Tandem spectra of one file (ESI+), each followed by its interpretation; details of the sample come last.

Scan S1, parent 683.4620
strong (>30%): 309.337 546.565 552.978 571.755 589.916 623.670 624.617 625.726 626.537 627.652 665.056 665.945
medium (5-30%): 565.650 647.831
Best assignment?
Ion formula probably C40H63N2O7+. This ion alone may not settle the call. Much of the strong signal is not assigned to this ion. Retention time: 2713 s.

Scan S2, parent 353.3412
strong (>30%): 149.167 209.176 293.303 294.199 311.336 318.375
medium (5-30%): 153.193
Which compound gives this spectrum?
Composition C23H45O2+; not identified further. This scan alone may not settle the call. Much of the strong signal is not assigned to this ion. Retention time: 2722 s.

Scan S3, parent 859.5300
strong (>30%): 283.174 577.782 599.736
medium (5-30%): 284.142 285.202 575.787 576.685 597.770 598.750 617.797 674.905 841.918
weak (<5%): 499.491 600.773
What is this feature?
Ion formula probably C50H76NaO10+. Much of the strong signal is not assigned to this ion. Retention time: 2738 s.

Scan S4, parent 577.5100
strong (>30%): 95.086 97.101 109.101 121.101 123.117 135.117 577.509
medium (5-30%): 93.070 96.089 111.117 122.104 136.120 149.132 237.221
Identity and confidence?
By mass alone: 149.132 C11H17+, 135.117 C10H15+, 123.117 C9H15+, 121.101 C9H13+, 111.117 C8H15+, 109.101 C8H13+, 97.101 C7H13+, 95.086 C7H11+, 93.070 C7H9+. Ranked ion formulas (unconfirmed): C37H70O2P+ (score 0.80, explains 72%). Retention time: 2738 s.

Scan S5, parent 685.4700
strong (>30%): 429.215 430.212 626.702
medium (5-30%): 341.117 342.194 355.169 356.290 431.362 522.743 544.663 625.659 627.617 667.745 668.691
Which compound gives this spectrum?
Likely siloxane background ion. This scan alone may not settle the call. (p = 0.93). Retention time: 2720 s.

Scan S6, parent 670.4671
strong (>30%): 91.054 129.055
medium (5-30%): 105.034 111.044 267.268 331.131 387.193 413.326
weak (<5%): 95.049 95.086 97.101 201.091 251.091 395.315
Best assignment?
By mass alone: 91.054 C7H7+. Often a marker: 91.054 (benzyl or tropylium); isomers are possible. Ranked ion formulas (unconfirmed): C40H64NO7+ (score 0.39, explains 95%). Retention time: 2717 s.

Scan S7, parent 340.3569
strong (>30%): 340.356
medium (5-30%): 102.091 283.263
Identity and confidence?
Ion formula probably C22H46NO+. This scan alone may not settle the call. Retention time: 2725 s.

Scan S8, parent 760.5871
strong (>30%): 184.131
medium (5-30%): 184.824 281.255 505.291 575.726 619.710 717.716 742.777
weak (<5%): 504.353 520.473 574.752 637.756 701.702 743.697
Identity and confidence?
Ion formula probably C42H83NO8P+. This scan alone may not settle the call. Much of the strong signal is not assigned to this ion. Retention time: 2727 s.

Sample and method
Organism: Homo sapiens
Acquired on: LTQ Orbitrap Velos
Study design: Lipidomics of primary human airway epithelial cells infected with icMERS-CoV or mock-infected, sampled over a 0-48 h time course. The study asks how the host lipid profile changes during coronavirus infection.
Run details: material: primary human airway epithelial cells; method: lipidomics LC-MS/MS positive mode, HSS T3 column, LTQ Orbitrap Velos; treatment: mock infection; time: 48 h
Study: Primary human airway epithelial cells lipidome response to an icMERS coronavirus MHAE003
